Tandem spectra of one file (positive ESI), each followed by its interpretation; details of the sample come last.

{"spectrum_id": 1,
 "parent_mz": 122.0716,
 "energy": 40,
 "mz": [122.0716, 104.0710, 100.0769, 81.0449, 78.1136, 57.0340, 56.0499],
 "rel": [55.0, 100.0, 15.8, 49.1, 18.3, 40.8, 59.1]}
Small ions: 81.0449 C4H5N2+, 57.0340 C3H5O+. The spectrum may be mixed. RT = 11.6 min

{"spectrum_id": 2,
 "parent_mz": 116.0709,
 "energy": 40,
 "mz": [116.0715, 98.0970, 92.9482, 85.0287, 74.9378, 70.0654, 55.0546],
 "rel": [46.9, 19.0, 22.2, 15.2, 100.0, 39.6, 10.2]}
Ion formula C5H10NO2+; adduct and structure open. RT = 11.6 min

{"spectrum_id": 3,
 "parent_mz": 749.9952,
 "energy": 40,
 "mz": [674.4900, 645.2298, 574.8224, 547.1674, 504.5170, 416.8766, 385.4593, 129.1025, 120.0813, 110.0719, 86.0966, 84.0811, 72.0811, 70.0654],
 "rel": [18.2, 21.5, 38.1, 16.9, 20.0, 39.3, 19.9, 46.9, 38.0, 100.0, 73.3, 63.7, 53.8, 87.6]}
Small ions: 129.1025 C6H13N2O+, 120.0813 C8H10N+, 110.0719 C5H8N3+, 86.0966 C5H12N+, 84.0811 C5H10N+, 72.0811 C4H10N+, 70.0654 C4H8N+. RT = 11.6 min

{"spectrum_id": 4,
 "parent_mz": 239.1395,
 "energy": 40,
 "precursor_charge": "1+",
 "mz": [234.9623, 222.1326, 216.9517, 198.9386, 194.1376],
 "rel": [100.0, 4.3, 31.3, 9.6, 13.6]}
Tentative composition C12H19N2O3+. The call may need more than this one scan. Much of the strong signal is not assigned to this ion. RT = 11.6 min

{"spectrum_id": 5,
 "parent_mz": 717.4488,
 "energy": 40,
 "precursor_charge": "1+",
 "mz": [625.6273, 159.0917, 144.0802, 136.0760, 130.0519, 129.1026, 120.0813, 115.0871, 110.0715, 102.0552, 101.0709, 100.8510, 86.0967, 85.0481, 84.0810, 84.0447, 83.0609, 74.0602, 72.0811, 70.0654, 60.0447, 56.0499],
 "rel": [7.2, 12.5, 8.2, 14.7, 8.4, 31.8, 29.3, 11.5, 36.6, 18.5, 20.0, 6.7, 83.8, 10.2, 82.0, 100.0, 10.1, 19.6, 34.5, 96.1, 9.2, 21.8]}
Small ions: 159.0917 C10H11N2+, 136.0760 C8H10NO+, 129.1026 C6H13N2O+, 120.0813 C8H10N+, 115.0871 C5H11N2O+, 110.0715 C5H8N3+, 102.0552 C4H8NO2+, 101.0709 C4H9N2O+, 86.0967 C5H12N+, 84.0810 C5H10N+, 84.0447 C4H6NO+, 83.0609 C4H7N2+, 74.0602 C3H8NO+, 72.0811 C4H10N+, 70.0654 C4H8N+, 60.0447 C2H6NO+, 56.0499 C3H6N+. Formula candidates: C43H61N2O7+, score 0.15. The spectrum may be mixed. RT = 11.6 min

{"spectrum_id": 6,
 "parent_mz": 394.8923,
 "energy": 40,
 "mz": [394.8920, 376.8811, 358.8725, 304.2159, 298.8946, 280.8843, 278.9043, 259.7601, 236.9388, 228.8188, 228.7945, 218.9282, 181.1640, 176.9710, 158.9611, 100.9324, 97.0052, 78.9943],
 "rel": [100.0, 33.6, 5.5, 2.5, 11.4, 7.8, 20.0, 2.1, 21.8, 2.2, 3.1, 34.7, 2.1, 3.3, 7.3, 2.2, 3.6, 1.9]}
Reads as inorganic or metal-containing ion. Confidence 0.80. RT = 11.6 min

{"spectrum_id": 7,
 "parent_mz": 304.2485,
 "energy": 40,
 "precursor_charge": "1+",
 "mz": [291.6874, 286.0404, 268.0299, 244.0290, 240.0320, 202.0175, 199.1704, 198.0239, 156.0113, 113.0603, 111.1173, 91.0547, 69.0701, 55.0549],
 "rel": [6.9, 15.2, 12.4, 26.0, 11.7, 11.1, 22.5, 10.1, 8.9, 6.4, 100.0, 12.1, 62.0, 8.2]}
Likely 2,2,4-Trimethyl-1,3-pentadienol diisobutyrate, CC(C)C(=O)OCC(C)(C)C(OC(=O)C(C)C)C(C)C or a close isomer (C16H30O4, [M+NH4]+). Confidence 0.75. RT = 11.6 min.
Fragment ions: 199.1704 = C12H23O2+ (loss of C4H11NO2) | 113.0603 = C6H9O2+ (loss of C10H25NO2) | 111.1173 = C8H15+ (loss of C8H19NO4) | 91.0547 = C7H7+ | 69.0701 = C5H9+ | 55.0549 = C4H7+
Ranked candidates for C16H30O4 [M+NH4]+: 2,2,4-Trimethyl-1,3-pentadienol diisobutyrate, CC(C)C(=O)OCC(C)(C)C(OC(=O)C(C)C)C(C)C, p=47% | (3-butanoyloxy-2,2,4-trimethylpentyl) butanoate, CCCC(=O)OCC(C)(C)C(OC(=O)CCC)C(C)C, p=8% | 2,4,4-trimethylpentane-1,3-diyl bis(2-methylpropanoate), CC(C)C(=O)OCC(C)C(OC(=O)C(C)C)C(C)(C)C, p=3% | something else, p=42%

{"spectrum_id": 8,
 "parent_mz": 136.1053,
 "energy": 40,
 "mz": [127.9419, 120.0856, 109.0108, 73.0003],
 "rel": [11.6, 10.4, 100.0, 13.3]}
Ion formula C6H15O3+; adduct and structure open. The selected precursor is its M+1 isotope peak. The spectrum may be mixed. RT = 11.6 min

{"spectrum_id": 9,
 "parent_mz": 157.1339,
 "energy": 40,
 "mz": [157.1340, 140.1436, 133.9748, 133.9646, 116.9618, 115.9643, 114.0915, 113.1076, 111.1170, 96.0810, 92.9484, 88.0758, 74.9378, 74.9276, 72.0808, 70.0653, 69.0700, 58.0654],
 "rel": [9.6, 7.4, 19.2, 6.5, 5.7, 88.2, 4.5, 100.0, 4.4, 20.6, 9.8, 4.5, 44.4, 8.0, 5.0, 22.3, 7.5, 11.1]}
Likely formula C8H16N2O ([M+H]+, ion C8H17N2O+). Confidence 0.75. The spectrum may be mixed. RT = 11.6 min.
Fragment ions: 157.1340 = C8H17N2O+ precursor | 114.0915 = C6H12NO+ (loss of C2H5N) | 113.1076 = C6H13N2+ (loss of C2H4O) | 96.0810 = C6H10N+ (loss of C2H7NO) | 88.0758 = C4H10NO+ (loss of C4H7N) | 72.0808 = C4H10N+ (loss of C4H7NO) | 70.0653 = C4H8N+ (loss of C4H9NO) | 69.0700 = C5H9+ (loss of C3H8N2O) | 58.0654 = C3H8N+ (loss of C5H9NO)

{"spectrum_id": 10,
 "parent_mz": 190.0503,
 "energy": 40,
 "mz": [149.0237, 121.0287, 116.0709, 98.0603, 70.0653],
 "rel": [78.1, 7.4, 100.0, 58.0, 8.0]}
Tentative composition C10H8NO3+. The spectrum may be mixed. RT = 11.6 min

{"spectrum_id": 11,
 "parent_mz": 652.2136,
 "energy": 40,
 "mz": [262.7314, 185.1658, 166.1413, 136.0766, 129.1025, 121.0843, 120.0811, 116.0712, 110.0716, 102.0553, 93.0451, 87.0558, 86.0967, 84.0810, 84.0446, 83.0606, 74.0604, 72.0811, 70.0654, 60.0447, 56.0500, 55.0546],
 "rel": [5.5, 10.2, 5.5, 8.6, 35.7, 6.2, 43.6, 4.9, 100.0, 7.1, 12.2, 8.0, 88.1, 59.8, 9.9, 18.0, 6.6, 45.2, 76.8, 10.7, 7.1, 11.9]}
Small ions: 136.0766 C8H10NO+, 129.1025 C6H13N2O+, 120.0811 C8H10N+, 110.0716 C5H8N3+, 102.0553 C4H8NO2+, 93.0451 C5H5N2+, 87.0558 C3H7N2O+, 86.0967 C5H12N+, 84.0810 C5H10N+, 84.0446 C4H6NO+, 83.0606 C4H7N2+, 74.0604 C3H8NO+, 72.0811 C4H10N+, 70.0654 C4H8N+, 60.0447 C2H6NO+, 56.0500 C3H6N+, 55.0546 C4H7+. RT = 11.6 min

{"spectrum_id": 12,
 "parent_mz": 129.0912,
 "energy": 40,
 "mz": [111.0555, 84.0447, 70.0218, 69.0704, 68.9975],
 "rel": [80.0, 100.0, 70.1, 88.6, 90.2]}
Likely formula C7H12O2 ([M+H]+, ion C7H13O2+). The spectrum may be mixed. RT = 11.6 min

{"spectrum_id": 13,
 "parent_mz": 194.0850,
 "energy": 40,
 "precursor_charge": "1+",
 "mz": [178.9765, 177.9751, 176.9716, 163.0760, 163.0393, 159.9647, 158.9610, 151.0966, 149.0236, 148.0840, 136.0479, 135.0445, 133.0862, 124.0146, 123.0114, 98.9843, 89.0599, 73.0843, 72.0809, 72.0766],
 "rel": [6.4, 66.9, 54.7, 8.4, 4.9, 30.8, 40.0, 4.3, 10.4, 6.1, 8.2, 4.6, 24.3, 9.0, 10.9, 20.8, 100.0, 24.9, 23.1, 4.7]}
Ion formula C7H16NO3S+; adduct and structure open. This ion alone may not settle the call. Much of the strong signal is not assigned to this ion. The spectrum may be mixed. RT = 11.7 min

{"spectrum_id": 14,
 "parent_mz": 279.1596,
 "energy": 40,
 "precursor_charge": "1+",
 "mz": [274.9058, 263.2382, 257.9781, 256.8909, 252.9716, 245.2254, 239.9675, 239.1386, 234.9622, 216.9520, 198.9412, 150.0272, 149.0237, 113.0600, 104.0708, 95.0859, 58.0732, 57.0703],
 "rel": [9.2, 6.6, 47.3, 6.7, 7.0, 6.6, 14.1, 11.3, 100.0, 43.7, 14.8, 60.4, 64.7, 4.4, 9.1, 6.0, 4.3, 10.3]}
Likely formula C16H22O4 ([M+H]+, ion C16H23O4+). Much of the strong signal is not assigned to this ion. RT = 11.7 min

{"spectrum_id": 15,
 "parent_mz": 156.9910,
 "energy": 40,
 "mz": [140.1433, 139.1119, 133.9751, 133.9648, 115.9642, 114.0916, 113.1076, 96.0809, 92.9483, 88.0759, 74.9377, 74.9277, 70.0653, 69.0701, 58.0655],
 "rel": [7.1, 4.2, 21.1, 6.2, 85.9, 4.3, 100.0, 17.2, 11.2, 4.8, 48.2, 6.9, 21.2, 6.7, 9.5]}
Reads as inorganic or metal-containing ion. A better scan would help confirm this. Confidence 0.78. The spectrum may be mixed. RT = 11.7 min

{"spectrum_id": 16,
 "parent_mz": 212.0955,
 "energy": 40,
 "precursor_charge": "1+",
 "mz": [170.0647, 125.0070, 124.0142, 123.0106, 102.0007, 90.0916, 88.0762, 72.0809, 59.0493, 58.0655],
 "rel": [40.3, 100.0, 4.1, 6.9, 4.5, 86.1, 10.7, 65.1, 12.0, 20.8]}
Likely formula C7H17NO4S ([M+H]+, ion C7H18NO4S+). Likely class: Organic sulfonic acids and derivatives. Confidence 0.74. RT = 11.7 min.
Fragment ions: 123.0106 = C3H7O3S+ (loss of C4H11NO) | 102.0007 = C3H4NOS+ (loss of C4H14O3) | 90.0916 = C4H12NO+ (loss of C3H6O3S) | 88.0762 = C4H10NO+ (loss of C3H8O3S) | 72.0809 = C4H10N+ (loss of C3H8O4S) | 59.0493 = C3H7O+ (loss of C4H11NO3S) | 58.0655 = C3H8N+ (loss of C4H10O4S)
Ranked candidates for C7H17NO4S [M+H]+: C[N+](C)(CCO)CCCS(=O)(=O)[O-], p=36% | CCN(CCO)CCCS(=O)(=O)O (in silico), p=4% | something else, p=60%

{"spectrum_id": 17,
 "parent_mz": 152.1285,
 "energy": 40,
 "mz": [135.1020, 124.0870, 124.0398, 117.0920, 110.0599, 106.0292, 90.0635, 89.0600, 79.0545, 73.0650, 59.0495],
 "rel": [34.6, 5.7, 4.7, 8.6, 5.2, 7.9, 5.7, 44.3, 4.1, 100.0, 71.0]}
[M+NH4]+ of C6H14O3; a weak lead is 2-(2-Ethoxyethoxy)ethanol, CCOCCOCCO or something close to it. Confidence 0.52. RT = 11.7 min.
Fragment ions: 135.1020 = C6H15O3+ (loss of NH3) | 117.0920 = C6H13O2+ (loss of H2O + NH3) | 89.0600 = C4H9O2+ (loss of C2H9NO) | 73.0650 = C4H9O+ (loss of C2H9NO2) | 59.0495 = C3H7O+ (loss of C3H11NO2)
Ranked candidates for C6H14O3 [M+NH4]+: 2-(2-Ethoxyethoxy)ethanol, CCOCCOCCO, p=47% | something else, p=53%

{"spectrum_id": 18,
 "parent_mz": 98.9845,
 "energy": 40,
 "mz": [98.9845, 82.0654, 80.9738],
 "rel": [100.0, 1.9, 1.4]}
Ion formula H4O4P+; adduct and structure open. May be an in-source fragment. RT = 11.7 min

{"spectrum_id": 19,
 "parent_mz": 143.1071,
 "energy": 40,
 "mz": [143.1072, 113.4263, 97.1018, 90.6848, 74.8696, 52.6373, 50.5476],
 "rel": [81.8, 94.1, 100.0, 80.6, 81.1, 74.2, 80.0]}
Ion formula C8H15O2+; adduct and structure open. A better scan would help confirm this. RT = 11.7 min

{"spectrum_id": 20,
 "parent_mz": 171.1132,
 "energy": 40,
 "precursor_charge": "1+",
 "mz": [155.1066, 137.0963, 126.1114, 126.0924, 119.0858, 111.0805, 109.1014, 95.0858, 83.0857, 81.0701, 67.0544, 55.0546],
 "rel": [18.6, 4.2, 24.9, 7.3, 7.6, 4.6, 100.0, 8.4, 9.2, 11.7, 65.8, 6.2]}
Ion formula C8H15N2O2+; adduct and structure open. RT = 11.7 min

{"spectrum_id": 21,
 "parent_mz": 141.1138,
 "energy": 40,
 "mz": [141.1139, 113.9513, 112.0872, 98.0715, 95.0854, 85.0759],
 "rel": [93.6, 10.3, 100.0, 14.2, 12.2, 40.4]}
Likely Methenamine, C1N2CN3CN1CN(C2)C3 or a close isomer (C6H12N4, [M+H]+). Confidence 0.80. RT = 11.8 min.
Fragment ions: 141.1139 = C6H13N4+ precursor | 112.0872 = C5H10N3+ (loss of CH3N) | 98.0715 = C4H8N3+ (loss of C2H5N) | 85.0759 = C4H9N2+ (loss of C2H4N2)
Ranked candidates for C6H12N4 [M+H]+: Methenamine, C1N2CN3CN1CN(C2)C3, p=37% | 1,3,5,7-tetrazatricyclo[5.1.1.13,5]decane, C1N2CN1CN1CN(C1)C2, p=9% | 1,2,3,4,5,6,7,8-octahydropyrazino[2,3-b]pyrazine, C1CNC2=C(N1)NCCN2, p=3% | something else, p=51%

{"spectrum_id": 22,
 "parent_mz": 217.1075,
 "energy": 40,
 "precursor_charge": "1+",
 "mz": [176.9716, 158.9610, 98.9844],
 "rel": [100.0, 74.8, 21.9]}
Tentative composition C10H17O5+. This ion alone may not settle the call. Much of the strong signal is not assigned to this ion. RT = 11.8 min

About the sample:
Instrument: Thermo Q Exactive HF-X Orbitrap
Preparation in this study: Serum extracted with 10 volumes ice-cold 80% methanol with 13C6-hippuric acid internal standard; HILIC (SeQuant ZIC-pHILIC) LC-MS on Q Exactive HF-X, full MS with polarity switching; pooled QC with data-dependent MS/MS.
Run type: pooled QC
Method: positive ion data-dependent MS/MS
Sample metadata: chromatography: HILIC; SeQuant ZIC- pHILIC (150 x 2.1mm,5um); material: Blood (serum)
Title: Aromatic Microbial Metabolite Hippuric Acid Potentiates Pro-Inflammatory Responses in Macrophages through TLR-MyD88 Signaling and Lipid Remodeling - Non-targeted metabolomics of C57BL/6 mice infected with Escherichia coli
